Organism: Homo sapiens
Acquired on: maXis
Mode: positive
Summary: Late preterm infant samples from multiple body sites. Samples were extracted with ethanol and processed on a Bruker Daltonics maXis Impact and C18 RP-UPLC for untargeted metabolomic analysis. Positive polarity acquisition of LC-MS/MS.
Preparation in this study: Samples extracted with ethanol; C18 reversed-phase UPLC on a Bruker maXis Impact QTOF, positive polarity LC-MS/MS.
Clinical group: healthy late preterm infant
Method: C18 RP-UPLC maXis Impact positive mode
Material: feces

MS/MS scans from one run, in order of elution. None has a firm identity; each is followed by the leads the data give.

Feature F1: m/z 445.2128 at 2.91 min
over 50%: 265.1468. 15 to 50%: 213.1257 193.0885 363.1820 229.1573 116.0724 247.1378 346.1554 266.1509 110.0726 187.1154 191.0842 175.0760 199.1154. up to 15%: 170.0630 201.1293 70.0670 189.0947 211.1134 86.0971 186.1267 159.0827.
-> Neutral losses: C6H12O6 to 265.1468. By mass alone: 86.0971 C5H12N+.

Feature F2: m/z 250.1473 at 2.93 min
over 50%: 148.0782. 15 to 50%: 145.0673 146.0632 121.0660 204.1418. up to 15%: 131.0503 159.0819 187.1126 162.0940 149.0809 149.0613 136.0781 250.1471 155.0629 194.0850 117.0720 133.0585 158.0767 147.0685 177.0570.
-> Neutral losses: CH2O2 to 204.1418.

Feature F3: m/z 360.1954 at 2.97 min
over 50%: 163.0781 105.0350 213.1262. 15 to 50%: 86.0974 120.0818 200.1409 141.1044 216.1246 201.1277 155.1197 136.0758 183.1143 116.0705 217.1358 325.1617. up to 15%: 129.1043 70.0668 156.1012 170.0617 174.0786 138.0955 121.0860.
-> Best ion formula, uncertain: C19H26N3O4+. This scan alone may not settle the call. (p = 0.76).
Peak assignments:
  217.1358 C13H17N2O+ (loss of C6H9NO3)
  216.1246 C10H18NO4+ (loss of C9H8N2)
  201.1277 C14H17O+ (loss of C5H9N3O3)
  200.1409 C9H18N3O2+ (loss of C10H8O2)
  183.1143 C9H15N2O2+ (loss of C10H11NO2)
  170.0617 C11H8NO+ (loss of C8H18N2O3)
  155.1197 C8H15N2O+
  136.0758 C8H10NO+
  120.0818 C8H10N+
  116.0705 C5H10NO2+
  105.0350 C7H5O+
  86.0974 C5H12N+

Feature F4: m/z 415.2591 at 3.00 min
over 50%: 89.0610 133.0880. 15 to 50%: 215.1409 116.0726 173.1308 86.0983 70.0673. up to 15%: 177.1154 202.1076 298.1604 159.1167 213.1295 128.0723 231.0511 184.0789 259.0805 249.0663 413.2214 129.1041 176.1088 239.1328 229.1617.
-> No annotation.

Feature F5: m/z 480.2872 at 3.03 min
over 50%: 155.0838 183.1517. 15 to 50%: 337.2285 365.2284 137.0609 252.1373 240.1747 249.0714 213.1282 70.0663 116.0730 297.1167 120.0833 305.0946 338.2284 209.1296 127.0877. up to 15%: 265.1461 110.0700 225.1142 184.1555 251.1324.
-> Composition C23H38N5O6+; not identified further.

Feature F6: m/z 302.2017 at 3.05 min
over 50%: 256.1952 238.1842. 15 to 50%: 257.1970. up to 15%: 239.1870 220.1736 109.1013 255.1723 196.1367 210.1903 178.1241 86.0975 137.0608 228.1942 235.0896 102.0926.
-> Neutral losses: CH2O2 to 256.1952, CH2O2 + H2O to 238.1842.

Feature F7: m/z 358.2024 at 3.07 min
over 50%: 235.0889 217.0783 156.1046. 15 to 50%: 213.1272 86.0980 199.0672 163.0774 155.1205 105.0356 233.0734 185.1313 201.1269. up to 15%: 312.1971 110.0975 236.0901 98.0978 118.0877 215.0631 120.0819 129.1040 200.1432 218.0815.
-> Best ion formula, uncertain: C21H28NO4+. This scan alone may not settle the call. Much of the strong signal is not assigned to this ion.

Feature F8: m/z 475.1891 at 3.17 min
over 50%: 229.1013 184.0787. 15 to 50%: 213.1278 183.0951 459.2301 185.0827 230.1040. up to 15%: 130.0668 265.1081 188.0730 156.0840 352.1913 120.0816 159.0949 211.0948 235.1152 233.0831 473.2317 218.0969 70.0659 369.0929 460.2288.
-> By mass alone: 120.0816 C8H10N+, 70.0659 C4H8N+.

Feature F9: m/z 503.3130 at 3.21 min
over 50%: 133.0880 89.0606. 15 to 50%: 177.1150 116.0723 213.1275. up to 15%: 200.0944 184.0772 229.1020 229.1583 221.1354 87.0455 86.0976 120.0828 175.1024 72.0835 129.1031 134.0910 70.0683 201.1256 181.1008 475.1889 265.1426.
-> By mass alone: 129.1031 C6H13N2O+, 89.0606 C4H9O2+, 86.0976 C5H12N+. Often a marker: 89.0606 (polyethylene glycol unit); isomers are possible.

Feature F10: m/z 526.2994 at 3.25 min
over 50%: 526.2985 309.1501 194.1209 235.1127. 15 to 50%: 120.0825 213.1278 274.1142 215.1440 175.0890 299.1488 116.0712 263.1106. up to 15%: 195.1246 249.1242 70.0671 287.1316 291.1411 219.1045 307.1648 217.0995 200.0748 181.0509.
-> By mass alone: 116.0712 C5H10NO2+.

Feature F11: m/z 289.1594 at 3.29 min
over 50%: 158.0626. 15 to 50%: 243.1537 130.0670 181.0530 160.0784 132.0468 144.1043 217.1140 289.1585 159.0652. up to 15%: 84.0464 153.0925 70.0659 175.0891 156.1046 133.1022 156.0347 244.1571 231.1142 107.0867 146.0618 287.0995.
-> Neutral losses: CH2O2 to 243.1537. By mass alone: 153.0925 C9H13O2+, 107.0867 C8H11+, 70.0659 C4H8N+.

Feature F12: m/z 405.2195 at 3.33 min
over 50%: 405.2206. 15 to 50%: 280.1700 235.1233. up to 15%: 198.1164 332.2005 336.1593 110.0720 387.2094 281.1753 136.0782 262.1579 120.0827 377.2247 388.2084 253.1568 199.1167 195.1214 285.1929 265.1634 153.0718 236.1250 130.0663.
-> Tentative formulas, best first: C17H33N4O5S+ 0.26. Neutral losses: H2O to 387.2094. By mass alone: 130.0663 C9H8N+, 110.0720 C5H8N3+.

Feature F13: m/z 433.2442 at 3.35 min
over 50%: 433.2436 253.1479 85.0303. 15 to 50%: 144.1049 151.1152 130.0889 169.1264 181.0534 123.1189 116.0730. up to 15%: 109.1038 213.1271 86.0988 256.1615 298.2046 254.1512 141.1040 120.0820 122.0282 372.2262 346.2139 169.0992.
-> By mass alone: 120.0820 C8H10N+.

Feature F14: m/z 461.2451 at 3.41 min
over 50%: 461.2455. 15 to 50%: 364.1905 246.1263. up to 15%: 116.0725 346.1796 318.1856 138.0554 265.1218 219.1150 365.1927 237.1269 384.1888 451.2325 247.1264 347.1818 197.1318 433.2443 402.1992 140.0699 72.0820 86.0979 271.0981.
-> Best ion formula, uncertain: C20H37N4O6S+. This spectrum alone may not be enough to confirm it. (p = 0.64).
Peak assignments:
  461.2455 C20H37N4O6S+ (precursor)
  364.1905 C18H26N3O5+ (loss of C2H11NOS)
  346.1796 C18H24N3O4+ (loss of C2H13NO2S)
  318.1856 C14H28N3O3S+ (loss of C6H9NO3)
  271.0981 C8H19N2O6S+ (loss of C12H18N2)
  246.1263 C15H18O3+•
  237.1269 C15H15N3+•
  219.1150 C12H15N2O2+
  138.0554 C7H8NO2+
  86.0979 C5H12N+
  72.0820 C4H10N+

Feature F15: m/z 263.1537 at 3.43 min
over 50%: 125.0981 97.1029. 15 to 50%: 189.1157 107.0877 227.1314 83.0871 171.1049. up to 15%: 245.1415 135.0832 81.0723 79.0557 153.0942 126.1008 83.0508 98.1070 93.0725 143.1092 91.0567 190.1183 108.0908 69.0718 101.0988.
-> Neutral losses: H2O to 245.1415, 2 H2O to 227.1314.

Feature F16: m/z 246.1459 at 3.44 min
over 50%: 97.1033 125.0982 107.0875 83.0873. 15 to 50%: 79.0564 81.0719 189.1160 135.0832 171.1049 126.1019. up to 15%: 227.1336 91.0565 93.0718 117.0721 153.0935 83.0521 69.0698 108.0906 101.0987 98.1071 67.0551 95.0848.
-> By mass alone: 69.0698 C5H9+, 67.0551 C5H7+.

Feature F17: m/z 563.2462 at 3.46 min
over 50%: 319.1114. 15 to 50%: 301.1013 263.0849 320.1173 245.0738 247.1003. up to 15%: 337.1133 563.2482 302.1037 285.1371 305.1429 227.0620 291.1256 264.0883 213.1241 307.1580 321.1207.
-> Tentative formulas, best first: C28H39N2O8S+ 0.16.

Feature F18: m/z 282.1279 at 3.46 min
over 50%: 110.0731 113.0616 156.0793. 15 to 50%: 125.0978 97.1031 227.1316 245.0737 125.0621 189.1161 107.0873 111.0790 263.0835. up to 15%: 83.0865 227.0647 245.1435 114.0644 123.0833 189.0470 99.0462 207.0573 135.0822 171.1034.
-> By mass alone: 83.0865 C6H11+.

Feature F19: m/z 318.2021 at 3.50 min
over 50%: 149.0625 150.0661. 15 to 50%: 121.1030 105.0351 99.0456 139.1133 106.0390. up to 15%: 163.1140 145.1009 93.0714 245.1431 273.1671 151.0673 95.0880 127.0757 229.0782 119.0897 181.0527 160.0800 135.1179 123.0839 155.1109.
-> By mass alone: 139.1133 C9H15O+, 135.1179 C10H15+.

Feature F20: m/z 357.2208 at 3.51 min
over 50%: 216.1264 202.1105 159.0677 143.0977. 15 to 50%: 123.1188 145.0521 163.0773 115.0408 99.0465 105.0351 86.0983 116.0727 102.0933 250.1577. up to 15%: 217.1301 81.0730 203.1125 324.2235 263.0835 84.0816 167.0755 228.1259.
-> Probably not a sample metabolite as such: magnesium adduct ion, MgC17H34N2O2Cl+. (p = 0.51)

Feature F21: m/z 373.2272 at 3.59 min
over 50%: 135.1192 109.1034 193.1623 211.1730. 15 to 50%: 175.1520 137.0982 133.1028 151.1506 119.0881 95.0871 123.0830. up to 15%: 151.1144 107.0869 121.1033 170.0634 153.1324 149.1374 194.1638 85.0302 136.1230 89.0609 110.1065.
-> Neutral losses: C6H10O5 to 211.1730, C6H12O6 to 193.1623. By mass alone: 89.0609 C4H9O2+.

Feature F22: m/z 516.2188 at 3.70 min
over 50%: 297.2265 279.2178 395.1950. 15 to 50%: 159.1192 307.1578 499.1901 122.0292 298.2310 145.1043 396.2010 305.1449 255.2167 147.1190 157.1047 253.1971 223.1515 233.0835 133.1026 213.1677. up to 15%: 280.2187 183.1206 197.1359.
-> Neutral losses: NH3 to 499.1901. By mass alone: 133.1026 C10H13+.
